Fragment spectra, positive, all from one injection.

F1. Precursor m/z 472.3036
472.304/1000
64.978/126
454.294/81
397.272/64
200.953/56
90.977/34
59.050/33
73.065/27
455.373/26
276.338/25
Tentative composition C26H43NNaO5+. It comes off at 266 s.

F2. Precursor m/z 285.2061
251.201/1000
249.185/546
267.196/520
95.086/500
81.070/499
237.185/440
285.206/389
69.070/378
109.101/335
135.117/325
Ion formula C16H29O4+; adduct and structure open. It comes off at 267 s.
Peaks: 69.070: C5H9+; 81.070: C6H9+; 95.086: C7H11+; 109.101: C8H13+; 135.117: C10H15+; 237.185: C15H25O2+; 249.185: C16H25O2+; 267.196: C16H27O3+; 285.206: C16H29O4+ (precursor)

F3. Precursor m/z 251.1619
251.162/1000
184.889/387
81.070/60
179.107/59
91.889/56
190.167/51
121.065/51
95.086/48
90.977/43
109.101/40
Ion formula C13H24NaO3+; adduct and structure open. This ion alone may not settle the call. It comes off at 267 s.

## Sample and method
Species: Homo sapiens
Acquired on: Q Exactive
Study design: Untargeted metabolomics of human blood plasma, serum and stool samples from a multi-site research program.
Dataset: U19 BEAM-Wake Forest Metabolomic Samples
